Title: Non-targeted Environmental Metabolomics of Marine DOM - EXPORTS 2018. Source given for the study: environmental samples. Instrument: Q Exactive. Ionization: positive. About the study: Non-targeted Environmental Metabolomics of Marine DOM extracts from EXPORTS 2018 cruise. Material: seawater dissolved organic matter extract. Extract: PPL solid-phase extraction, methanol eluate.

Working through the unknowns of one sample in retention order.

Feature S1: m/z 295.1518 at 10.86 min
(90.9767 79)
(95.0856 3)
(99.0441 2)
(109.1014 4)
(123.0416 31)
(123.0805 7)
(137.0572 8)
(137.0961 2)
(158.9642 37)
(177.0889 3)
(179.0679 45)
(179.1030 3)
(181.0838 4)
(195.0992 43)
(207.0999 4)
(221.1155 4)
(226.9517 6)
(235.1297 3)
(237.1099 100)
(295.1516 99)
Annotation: Tentative composition C14H24NaO5+.
Assigned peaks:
123.0416 = C5H8NaO2+
137.0572 = C6H10NaO2+
179.0679 = C8H12NaO3+
181.0838 = C8H14NaO3+
195.0992 = C9H16NaO3+
207.0999 = C10H16NaO3+ loss of C4H8O2
221.1155 = C11H18NaO3+ loss of C3H6O2
237.1099 = C11H18NaO4+ loss of C3H6O
295.1516 = precursor

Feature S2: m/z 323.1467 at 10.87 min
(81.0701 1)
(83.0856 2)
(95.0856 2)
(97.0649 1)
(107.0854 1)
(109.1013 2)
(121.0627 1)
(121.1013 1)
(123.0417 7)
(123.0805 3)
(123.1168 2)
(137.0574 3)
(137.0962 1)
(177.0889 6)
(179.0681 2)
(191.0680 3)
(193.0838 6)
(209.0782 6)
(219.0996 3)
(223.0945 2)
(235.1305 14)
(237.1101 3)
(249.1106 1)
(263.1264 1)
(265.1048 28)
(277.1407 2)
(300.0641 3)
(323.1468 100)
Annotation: C15H24NaO6+; most likely C15H24O6 as [M+Na]+. No structure assigned.
Assigned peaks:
81.0701 = C6H9+
83.0856 = C6H11+
95.0856 = C7H11+
97.0649 = C6H9O+
107.0854 = C8H11+
109.1013 = C8H13+
121.0627 = C6H10NaO+
121.1013 = C9H13+
123.0417 = C5H8NaO2+
123.1168 = C9H15+
137.0574 = C6H10NaO2+
137.0962 = C9H13O+
177.0889 = C9H14NaO2+
179.0681 = C8H12NaO3+
191.0680 = C9H12NaO3+
193.0838 = C9H14NaO3+
209.0782 = C9H14NaO4+
219.0996 = C11H16NaO3+
223.0945 = C10H16NaO4+
235.1305 = C12H20NaO3+ loss of C3H4O3
237.1101 = C11H18NaO4+ loss of C4H6O2
249.1106 = C12H18NaO4+ loss of C3H6O2
263.1264 = C13H20NaO4+ loss of C2H4O2
265.1048 = C12H18NaO5+ loss of C3H6O
277.1407 = C14H22NaO4+ loss of CH2O2
323.1468 = precursor

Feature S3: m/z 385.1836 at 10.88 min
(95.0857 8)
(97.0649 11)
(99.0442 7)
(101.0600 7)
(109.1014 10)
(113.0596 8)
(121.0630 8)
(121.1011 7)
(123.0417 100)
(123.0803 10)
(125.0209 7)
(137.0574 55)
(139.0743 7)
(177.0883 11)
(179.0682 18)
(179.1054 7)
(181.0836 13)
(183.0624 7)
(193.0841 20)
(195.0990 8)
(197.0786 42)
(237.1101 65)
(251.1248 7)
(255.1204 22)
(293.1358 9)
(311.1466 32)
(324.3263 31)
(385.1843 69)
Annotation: Tentative composition C17H30NaO8+.
Assigned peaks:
95.0857 = C7H11+
97.0649 = C6H9O+
99.0442 = C5H7O2+
101.0600 = C5H9O2+
109.1014 = C8H13+
113.0596 = C6H9O2+
121.0630 = C6H10NaO+
121.1011 = C9H13+
123.0417 = C5H8NaO2+
125.0209 = C4H6NaO3+
137.0574 = C6H10NaO2+
177.0883 = C9H14NaO2+
179.0682 = C8H12NaO3+
179.1054 = C9H16NaO2+
181.0836 = C8H14NaO3+
183.0624 = C7H12NaO4+
193.0841 = C9H14NaO3+
195.0990 = C9H16NaO3+
197.0786 = C8H14NaO4+
237.1101 = C11H18NaO4+
251.1248 = C12H20NaO4+
255.1204 = C11H20NaO5+
293.1358 = C14H22NaO5+ loss of C3H8O3
311.1466 = C14H24NaO6+ loss of C3H6O2
385.1843 = precursor

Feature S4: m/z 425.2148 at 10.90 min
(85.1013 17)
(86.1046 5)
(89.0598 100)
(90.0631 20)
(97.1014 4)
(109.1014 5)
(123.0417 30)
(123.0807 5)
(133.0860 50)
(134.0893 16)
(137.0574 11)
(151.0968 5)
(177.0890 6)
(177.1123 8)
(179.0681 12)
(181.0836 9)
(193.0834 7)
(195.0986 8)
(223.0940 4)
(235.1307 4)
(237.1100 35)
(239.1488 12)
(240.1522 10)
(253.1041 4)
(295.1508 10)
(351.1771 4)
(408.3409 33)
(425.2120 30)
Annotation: C20H34NaO8+; most likely C20H34O8 as [M+Na]+. No structure assigned.
Assigned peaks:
85.1013 = C6H13+
89.0598 = C4H9O2+
97.1014 = C7H13+
109.1014 = C8H13+
123.0417 = C5H8NaO2+
133.0860 = C6H13O3+
137.0574 = C6H10NaO2+
151.0968 = C6H15O4+
177.0890 = C9H14NaO2+
177.1123 = C8H17O4+
179.0681 = C8H12NaO3+
181.0836 = C8H14NaO3+
193.0834 = C9H14NaO3+
195.0986 = C9H16NaO3+
223.0940 = C10H16NaO4+
235.1307 = C12H20NaO3+
237.1100 = C11H18NaO4+
239.1488 = C10H23O6+
253.1041 = C11H18NaO5+
425.2120 = precursor

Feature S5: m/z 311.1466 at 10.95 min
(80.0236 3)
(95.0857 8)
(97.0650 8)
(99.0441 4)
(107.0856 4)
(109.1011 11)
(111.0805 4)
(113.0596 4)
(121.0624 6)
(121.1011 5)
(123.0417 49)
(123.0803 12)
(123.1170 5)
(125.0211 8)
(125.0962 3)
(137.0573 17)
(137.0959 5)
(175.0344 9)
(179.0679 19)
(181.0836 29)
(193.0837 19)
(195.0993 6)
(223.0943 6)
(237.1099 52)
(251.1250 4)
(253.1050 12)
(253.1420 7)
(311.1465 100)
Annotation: C14H24NaO6+; most likely C14H24O6 as [M+Na]+. No structure assigned.
Assigned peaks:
95.0857 = C7H11+
97.0650 = C6H9O+
99.0441 = C5H7O2+
107.0856 = C8H11+
109.1011 = C8H13+
111.0805 = C7H11O+
113.0596 = C6H9O2+
121.0624 = C6H10NaO+
121.1011 = C9H13+
123.0417 = C5H8NaO2+
123.1170 = C9H15+
125.0211 = C4H6NaO3+
125.0962 = C8H13O+
137.0573 = C6H10NaO2+
137.0959 = C9H13O+
179.0679 = C8H12NaO3+
181.0836 = C8H14NaO3+
193.0837 = C9H14NaO3+
195.0993 = C9H16NaO3+
223.0943 = C10H16NaO4+ loss of C4H8O2
237.1099 = C11H18NaO4+ loss of C3H6O2
251.1250 = C12H20NaO4+ loss of C2H4O2
253.1050 = C11H18NaO5+ loss of C3H6O
253.1420 = C12H22NaO4+ loss of C2H2O2
311.1465 = precursor

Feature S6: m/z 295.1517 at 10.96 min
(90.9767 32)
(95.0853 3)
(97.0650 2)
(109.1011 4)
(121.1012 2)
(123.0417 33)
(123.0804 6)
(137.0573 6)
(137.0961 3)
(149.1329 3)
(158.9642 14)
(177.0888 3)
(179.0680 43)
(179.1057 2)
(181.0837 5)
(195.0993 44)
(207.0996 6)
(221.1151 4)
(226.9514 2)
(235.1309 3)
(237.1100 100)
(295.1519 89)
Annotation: Tentative composition C14H24NaO5+.
Assigned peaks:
123.0417 = C5H8NaO2+
137.0573 = C6H10NaO2+
179.0680 = C8H12NaO3+
181.0837 = C8H14NaO3+
195.0993 = C9H16NaO3+
207.0996 = C10H16NaO3+ loss of C4H8O2
221.1151 = C11H18NaO3+ loss of C3H6O2
237.1100 = C11H18NaO4+ loss of C3H6O
295.1519 = precursor

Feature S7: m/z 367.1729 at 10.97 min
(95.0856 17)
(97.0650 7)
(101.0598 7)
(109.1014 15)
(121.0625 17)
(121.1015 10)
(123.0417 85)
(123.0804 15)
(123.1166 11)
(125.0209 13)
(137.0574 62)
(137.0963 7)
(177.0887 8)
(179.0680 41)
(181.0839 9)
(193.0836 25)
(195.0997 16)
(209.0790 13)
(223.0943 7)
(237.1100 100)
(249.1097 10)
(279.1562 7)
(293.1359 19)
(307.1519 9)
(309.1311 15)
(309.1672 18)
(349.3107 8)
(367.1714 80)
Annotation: C17H28NaO7+; most likely C17H28O7 as [M+Na]+. No structure assigned.
Assigned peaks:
95.0856 = C7H11+
97.0650 = C6H9O+
101.0598 = C5H9O2+
109.1014 = C8H13+
121.0625 = C6H10NaO+
121.1015 = C9H13+
123.0417 = C5H8NaO2+
123.1166 = C9H15+
125.0209 = C4H6NaO3+
137.0574 = C6H10NaO2+
137.0963 = C9H13O+
177.0887 = C9H14NaO2+
179.0680 = C8H12NaO3+
181.0839 = C8H14NaO3+
193.0836 = C9H14NaO3+
195.0997 = C9H16NaO3+
209.0790 = C9H14NaO4+
223.0943 = C10H16NaO4+
237.1100 = C11H18NaO4+
249.1097 = C12H18NaO4+
279.1562 = C14H24NaO4+ loss of C3H4O3
293.1359 = C14H22NaO5+ loss of C3H6O2
307.1519 = C15H24NaO5+ loss of C2H4O2
309.1311 = C14H22NaO6+ loss of C3H6O
309.1672 = C15H26NaO5+ loss of C2H2O2
367.1714 = precursor

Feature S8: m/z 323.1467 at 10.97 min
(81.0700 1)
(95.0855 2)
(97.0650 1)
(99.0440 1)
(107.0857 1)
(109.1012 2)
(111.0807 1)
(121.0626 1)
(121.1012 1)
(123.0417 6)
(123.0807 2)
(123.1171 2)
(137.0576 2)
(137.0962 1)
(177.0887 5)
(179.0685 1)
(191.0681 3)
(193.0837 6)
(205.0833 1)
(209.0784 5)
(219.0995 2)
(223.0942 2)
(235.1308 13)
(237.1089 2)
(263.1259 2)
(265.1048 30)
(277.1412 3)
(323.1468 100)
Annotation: C15H24NaO6+; most likely C15H24O6 as [M+Na]+. No structure assigned.
Assigned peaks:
81.0700 = C6H9+
95.0855 = C7H11+
97.0650 = C6H9O+
99.0440 = C5H7O2+
109.1012 = C8H13+
111.0807 = C7H11O+
123.0417 = C5H8NaO2+
123.1171 = C9H15+
137.0576 = C6H10NaO2+
177.0887 = C9H14NaO2+
179.0685 = C8H12NaO3+
191.0681 = C9H12NaO3+
193.0837 = C9H14NaO3+
205.0833 = C10H14NaO3+
209.0784 = C9H14NaO4+
219.0995 = C11H16NaO3+
223.0942 = C10H16NaO4+
235.1308 = C12H20NaO3+ loss of C3H4O3
263.1259 = C13H20NaO4+ loss of C2H4O2
265.1048 = C12H18NaO5+ loss of C3H6O
277.1412 = C14H22NaO4+ loss of CH2O2
323.1468 = precursor

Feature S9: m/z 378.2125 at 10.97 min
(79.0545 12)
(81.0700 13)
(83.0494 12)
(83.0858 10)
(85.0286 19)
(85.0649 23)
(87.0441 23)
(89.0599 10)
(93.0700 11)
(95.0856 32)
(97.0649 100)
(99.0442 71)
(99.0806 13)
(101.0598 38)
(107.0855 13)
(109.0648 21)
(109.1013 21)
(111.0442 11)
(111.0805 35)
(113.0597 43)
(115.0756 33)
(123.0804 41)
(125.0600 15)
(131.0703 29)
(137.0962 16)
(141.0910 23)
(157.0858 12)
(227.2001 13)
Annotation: C17H32NO8+; most likely C17H28O8 as [M+NH4]+. No structure assigned.
Candidates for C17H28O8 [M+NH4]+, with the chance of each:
0.42 C(OCC(COCC1CO1)(COCC1CO1)COCC1CO1)C1CO1
0.06 C=CCOOCC(COOCC=C)(COOCC=C)COOCC=C (in silico)
0.52 none of these
Assigned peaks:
79.0545 = C6H7+
81.0700 = C6H9+
83.0494 = C5H7O+
83.0858 = C6H11+
85.0286 = C4H5O2+
85.0649 = C5H9O+
87.0441 = C4H7O2+
89.0599 = C4H9O2+
93.0700 = C7H9+
95.0856 = C7H11+
97.0649 = C6H9O+
99.0442 = C5H7O2+
99.0806 = C6H11O+
101.0598 = C5H9O2+
107.0855 = C8H11+
109.0648 = C7H9O+
109.1013 = C8H13+
111.0442 = C6H7O2+
111.0805 = C7H11O+
113.0597 = C6H9O2+
115.0756 = C6H11O2+
125.0600 = C7H9O2+
131.0703 = C6H11O3+
137.0962 = C9H13O+
141.0910 = C8H13O2+
157.0858 = C8H13O3+
227.2001 = C14H27O2+

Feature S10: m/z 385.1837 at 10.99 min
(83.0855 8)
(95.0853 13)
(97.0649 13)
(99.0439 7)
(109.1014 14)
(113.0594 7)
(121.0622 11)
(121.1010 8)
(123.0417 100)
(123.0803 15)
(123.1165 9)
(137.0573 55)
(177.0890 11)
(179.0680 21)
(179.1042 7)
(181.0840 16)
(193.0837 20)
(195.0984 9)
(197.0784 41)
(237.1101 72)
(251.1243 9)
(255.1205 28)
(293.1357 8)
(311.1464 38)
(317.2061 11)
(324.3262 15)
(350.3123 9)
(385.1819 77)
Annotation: Tentative composition C17H30NaO8+.
Assigned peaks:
83.0855 = C6H11+
95.0853 = C7H11+
97.0649 = C6H9O+
99.0439 = C5H7O2+
109.1014 = C8H13+
113.0594 = C6H9O2+
121.0622 = C6H10NaO+
121.1010 = C9H13+
123.0417 = C5H8NaO2+
123.1165 = C9H15+
137.0573 = C6H10NaO2+
177.0890 = C9H14NaO2+
179.0680 = C8H12NaO3+
179.1042 = C9H16NaO2+
181.0840 = C8H14NaO3+
193.0837 = C9H14NaO3+
197.0784 = C8H14NaO4+
237.1101 = C11H18NaO4+
255.1205 = C11H20NaO5+
293.1357 = C14H22NaO5+ loss of C3H8O3
311.1464 = C14H24NaO6+ loss of C3H6O2
385.1819 = precursor

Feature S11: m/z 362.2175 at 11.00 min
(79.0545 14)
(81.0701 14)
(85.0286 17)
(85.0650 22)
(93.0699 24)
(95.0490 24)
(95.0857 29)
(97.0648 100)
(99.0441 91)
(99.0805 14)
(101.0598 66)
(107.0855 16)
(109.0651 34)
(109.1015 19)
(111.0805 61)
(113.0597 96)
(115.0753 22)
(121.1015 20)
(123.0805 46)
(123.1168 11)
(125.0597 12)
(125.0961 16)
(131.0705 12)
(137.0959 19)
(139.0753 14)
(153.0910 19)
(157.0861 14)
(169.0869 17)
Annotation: C17H32NO7+; most likely C17H28O7 as [M+NH4]+. No structure assigned.
Assigned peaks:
79.0545 = C6H7+
81.0701 = C6H9+
85.0286 = C4H5O2+
85.0650 = C5H9O+
93.0699 = C7H9+
95.0490 = C6H7O+
95.0857 = C7H11+
97.0648 = C6H9O+
99.0441 = C5H7O2+
99.0805 = C6H11O+
101.0598 = C5H9O2+
107.0855 = C8H11+
109.0651 = C7H9O+
109.1015 = C8H13+
111.0805 = C7H11O+
113.0597 = C6H9O2+
115.0753 = C6H11O2+
121.1015 = C9H13+
123.1168 = C9H15+
125.0597 = C7H9O2+
125.0961 = C8H13O+
131.0705 = C6H11O3+
137.0959 = C9H13O+
139.0753 = C8H11O2+
153.0910 = C9H13O2+
157.0861 = C8H13O3+
169.0869 = C9H13O3+

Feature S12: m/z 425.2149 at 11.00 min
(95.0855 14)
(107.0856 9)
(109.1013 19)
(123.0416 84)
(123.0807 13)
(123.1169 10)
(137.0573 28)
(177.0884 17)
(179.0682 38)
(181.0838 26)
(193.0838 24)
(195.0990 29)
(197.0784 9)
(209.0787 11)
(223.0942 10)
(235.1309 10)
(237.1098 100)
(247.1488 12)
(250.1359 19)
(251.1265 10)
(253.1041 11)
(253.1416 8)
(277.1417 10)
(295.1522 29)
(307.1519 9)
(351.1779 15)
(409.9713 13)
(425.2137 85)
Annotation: C20H34NaO8+; most likely C20H34O8 as [M+Na]+. No structure assigned.
Assigned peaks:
95.0855 = C7H11+
107.0856 = C8H11+
109.1013 = C8H13+
123.0416 = C5H8NaO2+
123.1169 = C9H15+
137.0573 = C6H10NaO2+
177.0884 = C9H14NaO2+
179.0682 = C8H12NaO3+
181.0838 = C8H14NaO3+
193.0838 = C9H14NaO3+
195.0990 = C9H16NaO3+
197.0784 = C8H14NaO4+
209.0787 = C9H14NaO4+
223.0942 = C10H16NaO4+
235.1309 = C12H20NaO3+
237.1098 = C11H18NaO4+
251.1265 = C12H20NaO4+
253.1041 = C11H18NaO5+
253.1416 = C12H22NaO4+
277.1417 = C14H22NaO4+
295.1522 = C14H24NaO5+
307.1519 = C15H24NaO5+
351.1779 = C17H28NaO6+ loss of C3H6O2
425.2137 = precursor

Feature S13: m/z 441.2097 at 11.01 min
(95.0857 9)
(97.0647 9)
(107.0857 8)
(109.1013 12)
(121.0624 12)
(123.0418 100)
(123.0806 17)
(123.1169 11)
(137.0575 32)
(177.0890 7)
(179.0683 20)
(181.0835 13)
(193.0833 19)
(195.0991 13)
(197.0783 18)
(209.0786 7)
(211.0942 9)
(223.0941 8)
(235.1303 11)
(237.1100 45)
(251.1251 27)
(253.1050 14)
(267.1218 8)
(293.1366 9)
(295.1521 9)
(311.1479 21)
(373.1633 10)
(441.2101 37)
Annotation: C20H34NaO9+; most likely C20H34O9 as [M+Na]+. No structure assigned.
Assigned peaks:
95.0857 = C7H11+
97.0647 = C6H9O+
107.0857 = C8H11+
109.1013 = C8H13+
121.0624 = C6H10NaO+
123.0418 = C5H8NaO2+
123.1169 = C9H15+
137.0575 = C6H10NaO2+
177.0890 = C9H14NaO2+
179.0683 = C8H12NaO3+
181.0835 = C8H14NaO3+
193.0833 = C9H14NaO3+
195.0991 = C9H16NaO3+
197.0783 = C8H14NaO4+
209.0786 = C9H14NaO4+
211.0942 = C9H16NaO4+
223.0941 = C10H16NaO4+
235.1303 = C12H20NaO3+
237.1100 = C11H18NaO4+
251.1251 = C12H20NaO4+
253.1050 = C11H18NaO5+
293.1366 = C14H22NaO5+
295.1521 = C14H24NaO5+
441.2101 = precursor

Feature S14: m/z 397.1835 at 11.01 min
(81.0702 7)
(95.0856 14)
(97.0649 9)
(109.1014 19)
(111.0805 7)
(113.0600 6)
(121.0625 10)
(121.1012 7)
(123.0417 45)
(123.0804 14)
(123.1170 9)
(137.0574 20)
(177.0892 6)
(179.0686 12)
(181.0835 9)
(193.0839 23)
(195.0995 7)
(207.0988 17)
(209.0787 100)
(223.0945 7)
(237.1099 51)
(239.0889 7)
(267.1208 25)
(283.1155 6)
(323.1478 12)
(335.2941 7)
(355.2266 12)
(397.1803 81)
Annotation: Fragments with one fitting formula: 123.1170 C9H15+, 121.1012 C9H13+, 113.0600 C6H9O2+, 111.0805 C7H11O+, 109.1014 C8H13+, 97.0649 C6H9O+, 95.0856 C7H11+, 81.0702 C6H9+. Candidate ion formulas, none certain: C18H30NaO8+ (score 0.31, explains 91%).

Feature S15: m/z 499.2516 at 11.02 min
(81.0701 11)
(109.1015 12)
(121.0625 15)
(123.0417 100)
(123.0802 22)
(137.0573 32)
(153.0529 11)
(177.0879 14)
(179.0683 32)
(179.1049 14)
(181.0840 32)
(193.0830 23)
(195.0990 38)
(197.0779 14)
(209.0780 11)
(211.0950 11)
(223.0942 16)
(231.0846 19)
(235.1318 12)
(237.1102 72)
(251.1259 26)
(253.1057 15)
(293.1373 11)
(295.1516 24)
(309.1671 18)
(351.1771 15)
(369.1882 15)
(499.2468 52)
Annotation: Fragments with one fitting formula: 109.1015 C8H13+, 81.0701 C6H9+.
